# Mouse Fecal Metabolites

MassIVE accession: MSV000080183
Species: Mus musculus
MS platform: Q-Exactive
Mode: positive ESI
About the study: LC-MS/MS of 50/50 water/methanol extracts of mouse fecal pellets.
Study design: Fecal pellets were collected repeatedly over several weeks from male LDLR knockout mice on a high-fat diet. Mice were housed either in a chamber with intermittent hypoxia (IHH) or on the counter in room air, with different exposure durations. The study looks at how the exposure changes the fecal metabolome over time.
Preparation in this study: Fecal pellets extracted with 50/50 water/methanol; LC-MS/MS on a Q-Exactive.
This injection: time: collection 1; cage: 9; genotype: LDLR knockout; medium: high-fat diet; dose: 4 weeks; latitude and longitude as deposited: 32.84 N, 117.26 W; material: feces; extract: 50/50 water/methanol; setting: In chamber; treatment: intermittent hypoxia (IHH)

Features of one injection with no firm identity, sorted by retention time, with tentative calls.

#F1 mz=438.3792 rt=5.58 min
57.0703 35 C4H9+
71.0857 33 C5H11+
81.0699 16 C6H9+
85.1012 26 C6H13+
89.0596 100
95.0854 60 C7H11+
107.0855 26 C8H11+
109.1012 26 C8H13+
119.0856 16 C9H11+
121.1012 26 C9H13+
123.0440 15 C7H7O2+
123.1169 15 C9H15+
133.0860 73
133.1010 18 C10H13+
135.1169 25 C10H15+
139.1119 16 C9H15O+
147.1169 16 C11H15+
149.1325 29 C11H17+
159.1166 14 C12H15+
161.1324 20 C12H17+
165.0910 16 C10H13O2+
175.1481 16 C13H19+
177.1637 18 C13H21+
201.1638 15 C15H21+
219.1740 14 C15H23O+
239.1486 56 C10H23O6+
245.1895 25
421.3511 24 C23H49O6+
Annotation: C23H52NO6+; most likely C23H48O6 as [M+NH4]+. No structure assigned. Likely class: Organooxygen compounds. A better scan would help confirm this. Confidence 0.87.
Candidates for C23H48O6 [M+NH4]+, with the chance of each: 2-[2-[2-[2-(2-tridecoxyethoxy)ethoxy]ethoxy]ethoxy]ethanol, CCCCCCCCCCCCCOCCOCCOCCOCCOCCO (0.29); something else (0.71)

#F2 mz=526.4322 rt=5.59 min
57.0339 5 C3H5O+
57.0703 37 C4H9+
69.0703 6 C5H9+
71.0858 37 C5H11+
81.0701 8 C6H9+
83.0864 4 C6H11+
85.1012 25 C6H13+
88.0393 4
89.0597 100
90.0630 5
95.0855 11 C7H11+
97.1012 5 C7H13+
109.1012 7 C8H13+
111.1170 5 C8H15+
123.1169 4 C9H15+
133.0861 60
134.0894 5
145.0860 15 C7H13O3+
155.0105 5
177.1123 16
285.2416 70 C17H33O3+
286.2451 11
313.2729 6
327.2006 15 C14H31O8+
341.3064 5
357.2781 5
447.3468 5
509.4039 5 C27H57O8+
Annotation: Ion formula probably C27H60NO8+. Confidence 0.69.
Candidates for C27H56O8 [M+NH4]+, with the chance of each: CCCCCCCCCCCCCOCCOCCOCCOCCOCCOCCOCCO (0.15); something else (0.85)

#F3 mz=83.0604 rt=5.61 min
56.0499 100 C3H6N+
57.0533 4
83.0604 43 precursor
Annotation: C4H7N2+; most likely C4H6N2 as [M+H]+. No structure assigned. Confidence 0.95.
Candidates for C4H6N2 [M+H]+, with the chance of each: Fomepizole, Cc1cn[nH]c1 (0.39); 4-methylimidazole, Cc1cnc[nH]1 (0.09); something else (0.52)

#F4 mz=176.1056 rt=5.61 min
58.0656 10 C3H8N+
82.0526 91
83.0611 8
88.0215 6
91.0540 6 C7H7+
93.0456 8
94.0526 22
95.0604 49
95.0855 7 C7H11+
96.0685 7
107.0856 8 C8H11+
108.0568 5
108.0680 18
110.0713 6
119.0492 30 C8H7O+
120.0557 13
121.1013 11 C9H13+
122.0713 6
134.0714 52
135.0685 16
135.0792 95 C9H11O+
136.0756 6 C8H10NO+
136.0880 16
137.0840 9
145.0281 6
153.0898 6
161.0821 20
176.1058 100 precursor
Annotation: Ion formula probably C11H14NO+. A better scan would help confirm this. Confidence 0.72.

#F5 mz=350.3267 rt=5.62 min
57.0703 31 C4H9+
62.0604 4
67.0546 5 C5H7+
69.0703 4 C5H9+
71.0858 31 C5H11+
81.0699 10 C6H9+
85.1012 21 C6H13+
89.0597 82
90.0630 4
95.0855 10 C7H11+
107.0703 6 C4H11O3+
109.1012 7 C8H13+
133.0861 16
151.0965 100 C6H15O4+
152.1000 8
264.2683 4 C18H34N+
333.3004 5 C19H41O4+
335.2939 6
Annotation: [M+NH4]+ of C19H40O4; a weak lead is 2-[2-(2-tridecoxyethoxy)ethoxy]ethanol, CCCCCCCCCCCCCOCCOCCOCCO or something close to it. Likely class: Organooxygen compounds. Confidence 0.57.
Candidates for C19H40O4 [M+NH4]+, with the chance of each: 2-[2-(2-tridecoxyethoxy)ethoxy]ethanol, CCCCCCCCCCCCCOCCOCCOCCO (0.57); 2-[2-[2-(11-methyldodecoxy)ethoxy]ethoxy]ethanol, CC(C)CCCCCCCCCCOCCOCCOCCO (0.07); something else (0.36)

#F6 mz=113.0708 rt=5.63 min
54.0343 15 C3H4N+
56.0499 5 C3H6N+
60.0448 6 C2H6NO+
68.0498 5 C4H6N+
70.0290 33 C3H4NO+
70.0528 6
70.0654 28 C4H8N+
71.0606 13 C3H7N2+
72.0810 9
72.9373 11
83.0604 100 C4H7N2+
84.0638 5
85.0760 5 C4H9N2+
89.0019 13
90.0006 7
90.9476 6
95.0603 10 C5H7N2+
96.0079 21
96.0807 14
97.0760 5
98.0072 10
99.0059 5
113.0710 11 precursor
Annotation: C5H9N2O+; most likely C5H8N2O as [M+H]+. No structure assigned. Confidence 0.77.

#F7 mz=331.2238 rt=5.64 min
57.0703 6 C4H9+
67.0551 2 C5H7+
69.0707 4 C5H9+
71.0858 5 C5H11+
81.0700 4 C6H9+
83.0858 3 C6H11+
85.1015 3 C6H13+
89.0597 13
91.0541 4 C7H7+
95.0854 5 C7H11+
97.1014 3 C7H13+
107.0867 2 C8H11+
109.1011 3 C8H13+
119.0857 4 C9H11+
121.1012 3 C9H13+
123.1184 2
133.0876 2
133.1013 3 C10H13+
135.1188 2
147.1170 3 C11H15+
149.1344 2
151.0967 8
161.1343 2
209.0838 2
240.2717 2
245.2300 2
265.1468 2
331.2239 100 precursor
Annotation: A weak lead: FA 18:3;O methyl ester, C19H32O3, [M+Na]+. Another ion of the same compound would help confirm this. Confidence 0.67.

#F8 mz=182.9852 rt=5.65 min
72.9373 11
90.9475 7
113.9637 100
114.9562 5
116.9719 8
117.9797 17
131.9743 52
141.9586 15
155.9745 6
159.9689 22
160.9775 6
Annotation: Reads as inorganic or metal-containing ion. Confidence 0.80.

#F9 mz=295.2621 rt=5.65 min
55.0547 36 C4H7+
57.0703 35 C4H9+
67.0545 42 C5H7+
69.0701 100 C5H9+
71.0857 22 C5H11+
81.0700 90 C6H9+
83.0855 99 C6H11+
93.0698 28 C7H9+
95.0854 90 C7H11+
97.1011 90 C7H13+
105.0698 21 C8H9+
107.0855 32 C8H11+
109.1012 69 C8H13+
111.1168 37 C8H15+
119.0855 34 C9H11+
121.1012 42 C9H13+
123.1168 35 C9H15+
133.1012 49 C10H13+
135.1169 37 C10H15+
147.1169 40 C11H15+
149.1325 41 C11H17+
161.1323 35 C12H17+
163.1479 28 C12H19+
175.1481 28
245.2259 95 C18H29+
246.2293 25
263.2363 75 C18H31O+
264.2398 21
Annotation: A weak lead: FA 18:1;O methyl ester, C19H36O3, [M+H-H2O]+. Confidence 0.66.

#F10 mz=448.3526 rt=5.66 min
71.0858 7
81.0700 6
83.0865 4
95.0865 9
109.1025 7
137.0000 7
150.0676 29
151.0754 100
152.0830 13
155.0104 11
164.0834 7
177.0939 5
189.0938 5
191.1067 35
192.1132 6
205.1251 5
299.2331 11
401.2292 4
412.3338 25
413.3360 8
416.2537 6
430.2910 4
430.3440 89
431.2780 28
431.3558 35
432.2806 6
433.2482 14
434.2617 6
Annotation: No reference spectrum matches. Formula candidates: C26H46N3O3+ (score 0.86, explains 63%); C24H51NO4P+ (score 0.13, explains 69%). Top candidate: [M+H]+ of C26H45N3O3. Under C26H46N3O3+: fragment formulas: 430.3440 C26H44N3O2+, 412.3338 C26H42N3O+, 299.2331 C16H31N2O3+, 192.1132 C10H14N3O+, 191.1067 C12H15O2+, 151.0754 C9H11O2+, 95.0865 C7H11+, 83.0865 C6H11+, 81.0700 C6H9+, 71.0858 C5H11+. Mass differences fit H2O to 430.3440, 2 H2O to 412.3338.

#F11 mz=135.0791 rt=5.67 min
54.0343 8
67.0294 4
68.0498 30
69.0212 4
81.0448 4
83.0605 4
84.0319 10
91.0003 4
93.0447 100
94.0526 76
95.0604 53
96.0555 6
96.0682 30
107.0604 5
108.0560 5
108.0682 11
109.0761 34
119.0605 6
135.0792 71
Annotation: Ion formula probably C9H11O+. A better scan would help confirm this. Much of the strong signal is not assigned to this ion.

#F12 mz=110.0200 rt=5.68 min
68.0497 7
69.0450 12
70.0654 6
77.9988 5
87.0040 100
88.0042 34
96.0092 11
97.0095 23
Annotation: Probably not a sample metabolite as such: magnesium adduct ion, MgC2H4N3O+. A better scan would help confirm this. Confidence 0.89.

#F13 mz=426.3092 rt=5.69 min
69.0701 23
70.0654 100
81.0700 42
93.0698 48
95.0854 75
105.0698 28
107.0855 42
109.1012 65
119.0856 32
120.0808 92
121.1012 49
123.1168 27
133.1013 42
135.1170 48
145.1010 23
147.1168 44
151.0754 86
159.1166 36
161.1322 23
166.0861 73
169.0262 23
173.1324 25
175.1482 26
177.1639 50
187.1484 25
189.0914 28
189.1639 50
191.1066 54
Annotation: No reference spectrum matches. No formula scored well. Small ions: 173.1324 C13H17+, 161.1322 C12H17+, 159.1166 C12H15+, 147.1168 C11H15+, 145.1010 C11H13+, 135.1170 C10H15+, 133.1013 C10H13+, 123.1168 C9H15+, 121.1012 C9H13+, 120.0808 C8H10N+, 119.0856 C9H11+, 109.1012 C8H13+, 107.0855 C8H11+, 105.0698 C8H9+, 95.0854 C7H11+, 93.0698 C7H9+, 81.0700 C6H9+, 70.0654 C4H8N+, 69.0701 C5H9+.

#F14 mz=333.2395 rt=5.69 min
57.0703 3 C4H9+
69.0702 3 C5H9+
71.0857 4 C5H11+
81.0707 2 C6H9+
85.1020 2 C6H13+
89.0597 5
91.0551 3 C7H7+
93.0707 1 C7H9+
95.0854 3 C7H11+
105.0708 1 C8H9+
106.0788 1
107.0867 2 C8H11+
109.1019 1 C8H13+
119.0870 5
120.0949 2
121.1022 1 C9H13+
133.1026 2
135.1179 1 C10H15+
139.9888 1
141.9851 2
147.1187 2
151.0984 2
161.1346 5
176.1563 8
177.1625 2
209.0842 2
331.1406 2
333.2394 100 precursor
Annotation: C19H34NaO3+; most likely C19H34O3 as [M+Na]+. No structure assigned. A better scan would help confirm this. Confidence 0.77.

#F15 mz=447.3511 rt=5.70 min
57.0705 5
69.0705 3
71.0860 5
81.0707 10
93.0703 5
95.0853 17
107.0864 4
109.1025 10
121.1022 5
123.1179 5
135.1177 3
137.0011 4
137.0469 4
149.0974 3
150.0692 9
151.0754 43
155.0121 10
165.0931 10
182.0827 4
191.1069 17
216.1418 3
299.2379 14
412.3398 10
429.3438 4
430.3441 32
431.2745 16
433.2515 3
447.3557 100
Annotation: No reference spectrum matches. Formula candidates: C25H51O4S+ (score 0.22, explains 77%). Small ions: 149.0974 C10H13O+, 135.1177 C10H15+, 123.1179 C9H15+, 121.1022 C9H13+, 109.1025 C8H13+, 107.0864 C8H11+, 95.0853 C7H11+, 93.0703 C7H9+, 81.0707 C6H9+, 71.0860 C5H11+, 69.0705 C5H9+, 57.0705 C4H9+.

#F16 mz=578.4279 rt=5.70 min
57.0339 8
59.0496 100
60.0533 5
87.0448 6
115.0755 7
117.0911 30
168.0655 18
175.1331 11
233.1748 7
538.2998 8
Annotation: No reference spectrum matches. Formula candidates: C30H60NO9+ (score 0.26, explains 81%). Small ions: 87.0448 C4H7O2+, 59.0496 C3H7O+, 57.0339 C3H5O+.

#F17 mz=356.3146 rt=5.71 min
57.0703 46 C4H9+
67.0546 27 C5H7+
69.0701 52 C5H9+
71.0858 32 C5H11+
72.0810 49 C4H10N+
81.0700 63 C6H9+
83.0856 69 C6H11+
85.1013 18 C6H13+
86.0972 20 C5H12N+
93.0699 23 C7H9+
95.0855 65 C7H11+
97.1012 63 C7H13+
107.0855 26 C8H11+
109.1013 53 C8H13+
111.1169 28 C8H15+
114.0915 20 C6H12NO+
118.0864 29 C5H12NO2+
121.1013 43 C9H13+
123.1182 27
135.1170 53 C10H15+
149.1326 31 C11H17+
163.1483 18 C12H19+
303.3040 25
310.3098 33 C20H40NO+
321.3145 31
338.3411 100
339.3509 42
340.1907 30
Annotation: C21H42NO3+; most likely C21H41NO3 as [M+H]+. No structure assigned. Confidence 0.96.

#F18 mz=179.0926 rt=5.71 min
68.0498 5 C4H6N+
95.0603 25 C5H7N2+
96.0555 5 C4H6N3+
97.0760 6 C5H9N2+
110.0714 8 C5H8N3+
111.9685 5
112.0870 5 C5H10N3+
116.9720 6
119.0493 4
120.0559 6 C6H6N3+
136.0871 8 C7H10N3+
137.0824 100 C6H9N4+
138.0862 8
138.1025 7
139.0980 6
179.0930 16 precursor
Annotation: C8H11N4O+; most likely C8H10N4O as [M+H]+. No structure assigned. Confidence 0.85.

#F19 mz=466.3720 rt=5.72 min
57.0703 50 C4H9+
69.0702 6 C5H9+
71.0858 49 C5H11+
73.0286 63 C3H5O2+
81.0701 8 C6H9+
83.0864 6 C6H11+
85.1012 33 C6H13+
86.0965 12
87.0449 4 C4H7O2+
89.0597 100
95.0856 13 C7H11+
97.1022 6 C7H13+
98.9841 6
109.1013 7 C8H13+
132.1036 5
133.0861 73
151.0966 7 C6H15O4+
155.0104 27
177.1121 13
195.1229 7 C8H19O5+
202.1254 4
239.1487 60 C10H23O6+
240.1520 7
313.2728 45
314.2822 8
341.2730 5
421.3515 12 C23H49O6+
447.3559 5
Annotation: C24H52NO7+; most likely C24H48O7 as [M+NH4]+. No structure assigned. Likely class: Carboxylic acids and derivatives. Confidence 0.86.
Candidates for C24H48O7 [M+NH4]+, with the chance of each: CCCCCCCCCCCCCC(=O)OCCOCCOCCOCCOCCO (0.07); CCCCCCCCCCCCCOCCOCCOCCOCCOCCOC=O (in silico) (0.07); CCCCCCCCCCCCOCCOCCOCCOCCOCCOC(C)=O (0.04); something else (0.82)
